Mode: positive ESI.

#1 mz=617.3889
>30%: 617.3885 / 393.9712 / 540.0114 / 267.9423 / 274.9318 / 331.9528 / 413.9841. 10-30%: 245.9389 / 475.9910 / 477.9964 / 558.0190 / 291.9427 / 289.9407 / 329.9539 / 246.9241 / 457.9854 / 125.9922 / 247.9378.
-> Best ion formula, uncertain: C30H58NaO11+. This spectrum alone may not be enough to confirm it. Some main peaks are unassigned, so the spectrum may be mixed. RT 350 s.

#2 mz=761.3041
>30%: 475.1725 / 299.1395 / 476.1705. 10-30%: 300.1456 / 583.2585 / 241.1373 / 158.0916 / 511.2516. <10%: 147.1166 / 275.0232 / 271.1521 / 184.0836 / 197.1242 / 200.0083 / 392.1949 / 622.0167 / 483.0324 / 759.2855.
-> Best ion formula, uncertain: C39H45N4O12+. Likely class: Tetrapyrroles and derivatives. Estimated probability 0.59. RT 300 s.
Chance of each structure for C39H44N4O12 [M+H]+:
Bilirubin glucuronide, C=CC1=C(C)C(=Cc2[nH]c(Cc3[nH]c(C=C4NC(=O)C(C)=C4C=C)c(C)c3CCC(=O)O)c(CCC(=O)OC3OC(C(=O)O)C(O)C(O)C3O)c2C)NC1=O 23%
mono(glucosyluronic acid)bilirubin, C=CC1=C(C)C(=Cc2[nH]c(Cc3[nH]c(C=C4NC(=O)C(C)=C4C=C)c(C)c3CCC(=O)OC3OC(C(=O)O)C(O)C(O)C3O)c(CCC(=O)O)c2C)NC1=O 10%
C=CC1=C(C)C(=CC2=NC(Cc3[nH]c(C=C4NC(=O)C(C)=C4C=C)c(C)c3CCC(=O)OC3OC(C(=O)O)C(O)C(O)C3O)C(CCC(=O)O)=C2C)NC1=O 5%
C=CC1=C(C)C(=Cc2[nH]c(Cc3[nH]c(C=C4NC(=O)C(C)=C4C=C)c(C)c3CCC(=O)O)c(CCC(=O)OC3C(O)OC(C(=O)O)C(O)C3O)c2C)NC1=O 5%
none of these 57%
Peak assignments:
m/z 147.1166 C11H15+
m/z 158.0916 C6H12N3O2+
m/z 197.1242 C5H17N4O4+
m/z 271.1521 C9H23N2O7+
m/z 299.1395 C17H19N2O3+
m/z 483.0324 C21H11N2O12+

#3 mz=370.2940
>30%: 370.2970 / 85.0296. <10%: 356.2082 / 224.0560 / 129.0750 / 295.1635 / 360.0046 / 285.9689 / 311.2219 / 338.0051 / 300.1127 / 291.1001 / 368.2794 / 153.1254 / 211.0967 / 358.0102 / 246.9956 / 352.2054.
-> Ion formula C21H40NO4+; adduct and structure open. This scan alone may not settle the call. RT 313 s.

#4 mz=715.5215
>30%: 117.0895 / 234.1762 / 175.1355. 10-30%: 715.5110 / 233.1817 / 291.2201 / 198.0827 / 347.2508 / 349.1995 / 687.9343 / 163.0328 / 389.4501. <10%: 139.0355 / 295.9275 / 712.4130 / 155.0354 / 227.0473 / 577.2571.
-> Best ion formula, uncertain: C36H75O13+. This scan alone may not settle the call. Some main peaks are unassigned, so the spectrum may be mixed. RT 325 s.

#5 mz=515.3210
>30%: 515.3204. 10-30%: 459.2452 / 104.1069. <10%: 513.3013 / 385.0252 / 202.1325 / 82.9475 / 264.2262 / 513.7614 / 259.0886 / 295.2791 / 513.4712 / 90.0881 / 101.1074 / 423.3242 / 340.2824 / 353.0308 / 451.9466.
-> Low-mass fragments fit 104.1069 C5H14NO+, 101.1074 C5H13N2+. Formula: undetermined. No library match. RT 368 s.

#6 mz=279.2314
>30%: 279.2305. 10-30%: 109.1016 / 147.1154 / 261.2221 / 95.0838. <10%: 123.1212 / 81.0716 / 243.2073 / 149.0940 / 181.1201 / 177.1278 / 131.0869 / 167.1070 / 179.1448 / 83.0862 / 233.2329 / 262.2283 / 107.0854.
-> Ion formula C18H31O2+; adduct and structure open. RT 346 s.

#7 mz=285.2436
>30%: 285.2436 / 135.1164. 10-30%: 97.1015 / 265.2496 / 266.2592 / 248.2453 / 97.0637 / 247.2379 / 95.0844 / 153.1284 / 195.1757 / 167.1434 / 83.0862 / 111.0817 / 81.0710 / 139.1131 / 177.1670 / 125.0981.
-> Best ion formula, uncertain: C17H33O3+. RT 381 s.

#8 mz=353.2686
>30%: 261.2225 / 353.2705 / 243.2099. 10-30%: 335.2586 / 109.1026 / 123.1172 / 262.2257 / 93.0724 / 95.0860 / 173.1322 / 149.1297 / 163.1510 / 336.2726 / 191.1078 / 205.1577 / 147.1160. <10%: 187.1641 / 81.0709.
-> C21H37O4+; most likely C21H36O4 as [M+H]+. No structure assigned. Estimated probability 0.77. RT 377 s.
Peak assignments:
m/z 81.0709 C6H9+
m/z 95.0860 C7H11+
m/z 109.1026 C8H13+
m/z 123.1172 C9H15+
m/z 147.1160 C11H15+
m/z 173.1322 C13H17+
m/z 191.1078 C12H15O2+
m/z 205.1577 C14H21O+
m/z 243.2099 C18H27+
m/z 261.2225 C18H29O+ (C3H8O3 lost)
m/z 335.2586 C21H35O3+ (H2O lost)
m/z 353.2705 C21H37O4+ (precursor)

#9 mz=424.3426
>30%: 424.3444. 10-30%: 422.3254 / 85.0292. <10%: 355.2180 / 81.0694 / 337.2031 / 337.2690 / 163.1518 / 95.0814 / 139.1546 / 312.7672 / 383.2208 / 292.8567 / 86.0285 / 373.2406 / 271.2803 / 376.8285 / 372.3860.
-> Best ion formula, uncertain: C25H46NO4+. RT 354 s.

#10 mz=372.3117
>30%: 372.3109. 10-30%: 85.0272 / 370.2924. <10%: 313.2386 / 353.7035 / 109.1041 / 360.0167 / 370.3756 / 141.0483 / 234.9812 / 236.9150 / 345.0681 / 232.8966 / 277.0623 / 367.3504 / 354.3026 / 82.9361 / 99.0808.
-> Ion formula C21H42NO4+; adduct and structure open. RT 333 s.

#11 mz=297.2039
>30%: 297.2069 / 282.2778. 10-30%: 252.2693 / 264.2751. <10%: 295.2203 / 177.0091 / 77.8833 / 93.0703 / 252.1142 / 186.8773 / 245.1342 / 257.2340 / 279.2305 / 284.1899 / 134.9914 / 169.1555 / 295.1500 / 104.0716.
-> Low-mass fragments fit 104.0716 C4H10NO2+, 93.0703 C7H9+. Formula: undetermined. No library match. RT 338 s.

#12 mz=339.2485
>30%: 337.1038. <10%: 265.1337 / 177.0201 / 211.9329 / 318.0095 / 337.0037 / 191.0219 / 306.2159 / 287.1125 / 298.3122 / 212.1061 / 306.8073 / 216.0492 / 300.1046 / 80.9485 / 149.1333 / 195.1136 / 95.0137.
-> Best ion formula, uncertain: C18H36NaO4+. This scan alone may not settle the call. Some main peaks are unassigned, so the spectrum may be mixed. RT 320 s.

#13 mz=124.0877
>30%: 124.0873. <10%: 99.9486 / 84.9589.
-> Best ion formula, uncertain: C6H10N3+. This scan alone may not settle the call. RT 362 s.

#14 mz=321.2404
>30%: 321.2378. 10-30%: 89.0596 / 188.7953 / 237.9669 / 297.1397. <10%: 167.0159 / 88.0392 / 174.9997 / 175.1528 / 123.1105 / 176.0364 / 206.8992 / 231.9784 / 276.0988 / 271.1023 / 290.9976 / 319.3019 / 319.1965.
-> Best ion formula, uncertain: C18H34NaO3+. This scan alone may not settle the call. RT 389 s.

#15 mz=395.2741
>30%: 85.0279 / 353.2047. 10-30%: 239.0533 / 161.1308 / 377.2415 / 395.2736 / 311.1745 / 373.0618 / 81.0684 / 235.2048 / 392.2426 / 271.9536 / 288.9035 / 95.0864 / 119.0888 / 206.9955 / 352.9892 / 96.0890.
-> Best ion formula, uncertain: C21H40NaO5+. Another ion of the same compound would help confirm this. Some main peaks are unassigned, so the spectrum may be mixed. RT 336 s.

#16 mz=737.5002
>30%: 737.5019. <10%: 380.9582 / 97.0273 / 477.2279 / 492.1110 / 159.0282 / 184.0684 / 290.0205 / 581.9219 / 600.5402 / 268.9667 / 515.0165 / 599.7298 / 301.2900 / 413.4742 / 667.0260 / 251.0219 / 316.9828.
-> Best ion formula, uncertain: C36H74NaO13+. Another ion of the same compound would help confirm this. RT 324 s.

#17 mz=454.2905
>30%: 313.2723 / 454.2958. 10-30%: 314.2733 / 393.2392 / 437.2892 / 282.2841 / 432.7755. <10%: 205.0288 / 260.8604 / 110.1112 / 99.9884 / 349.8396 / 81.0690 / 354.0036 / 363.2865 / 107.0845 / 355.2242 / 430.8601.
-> Best ion formula, uncertain: C21H45NO7P+. Estimated probability 0.59. RT 362 s.
Peak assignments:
m/z 81.0690 C6H9+
m/z 107.0845 C8H11+
m/z 313.2723 C19H37O3+
m/z 355.2242 C16H36O6P+ (C5H9NO lost)
m/z 393.2392 C19H38O6P+ (C2H7NO lost)
m/z 454.2958 C21H45NO7P+ (precursor)

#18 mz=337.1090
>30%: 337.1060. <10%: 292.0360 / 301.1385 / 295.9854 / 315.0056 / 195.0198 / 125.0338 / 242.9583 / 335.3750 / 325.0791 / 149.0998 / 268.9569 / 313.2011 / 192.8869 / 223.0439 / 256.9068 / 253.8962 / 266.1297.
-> Ion formula C20H17O5+; adduct and structure open. This scan alone may not settle the call. RT 308 s.

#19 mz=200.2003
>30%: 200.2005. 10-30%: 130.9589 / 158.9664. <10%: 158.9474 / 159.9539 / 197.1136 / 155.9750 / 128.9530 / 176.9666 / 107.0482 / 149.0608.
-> Best ion formula, uncertain: C12H26NO+. This scan alone may not settle the call. RT 328 s.

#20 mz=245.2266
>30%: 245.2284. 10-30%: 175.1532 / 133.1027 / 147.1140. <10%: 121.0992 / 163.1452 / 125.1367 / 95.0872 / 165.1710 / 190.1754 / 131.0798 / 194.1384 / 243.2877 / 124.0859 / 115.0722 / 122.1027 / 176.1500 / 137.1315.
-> Best ion formula, uncertain: C18H29+. This scan alone may not settle the call. RT 359 s.

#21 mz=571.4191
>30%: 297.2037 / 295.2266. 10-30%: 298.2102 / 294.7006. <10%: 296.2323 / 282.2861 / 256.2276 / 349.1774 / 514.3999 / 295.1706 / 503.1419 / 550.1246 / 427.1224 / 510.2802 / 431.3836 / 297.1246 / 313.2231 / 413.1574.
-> Ion formula C30H60NaO8+; adduct and structure open. This scan alone may not settle the call. Estimated probability 0.96. RT 339 s.
Peak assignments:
m/z 297.2037 C15H30NaO4+

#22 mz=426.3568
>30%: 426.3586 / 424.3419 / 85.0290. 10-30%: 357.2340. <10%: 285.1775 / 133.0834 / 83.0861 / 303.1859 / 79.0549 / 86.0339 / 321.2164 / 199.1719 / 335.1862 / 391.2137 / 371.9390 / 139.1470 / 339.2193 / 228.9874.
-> Ion formula C25H48NO4+; adduct and structure open. This scan alone may not settle the call. RT 383 s.

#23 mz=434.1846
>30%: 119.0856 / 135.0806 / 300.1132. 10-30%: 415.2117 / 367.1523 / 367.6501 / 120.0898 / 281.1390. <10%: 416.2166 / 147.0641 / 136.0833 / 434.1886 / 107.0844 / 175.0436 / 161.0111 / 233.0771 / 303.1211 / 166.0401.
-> Low-mass fragments fit 119.0856 C9H11+. Formula candidates: C21H29N3O5P+ 0.15. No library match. RT 303 s.

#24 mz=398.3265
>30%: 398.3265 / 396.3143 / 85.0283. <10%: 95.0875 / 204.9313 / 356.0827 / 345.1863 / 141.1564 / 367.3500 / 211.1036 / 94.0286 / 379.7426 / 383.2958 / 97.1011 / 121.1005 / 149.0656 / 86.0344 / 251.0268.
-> Best ion formula, uncertain: C23H44NO4+. RT 345 s.

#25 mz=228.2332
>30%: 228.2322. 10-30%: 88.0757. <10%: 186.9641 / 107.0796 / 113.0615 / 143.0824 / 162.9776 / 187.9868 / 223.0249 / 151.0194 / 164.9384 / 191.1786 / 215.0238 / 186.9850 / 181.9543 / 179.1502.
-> Best ion formula, uncertain: C14H30NO+. This scan alone may not settle the call. RT 372 s.

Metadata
Organism: Homo sapiens
Instrument: impact
Material: feces
Extract: ethanol-water (9:1)
Clinical group: healthy
Time: day 2
Method: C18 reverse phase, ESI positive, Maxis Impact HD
Project: Malawi Legume Study
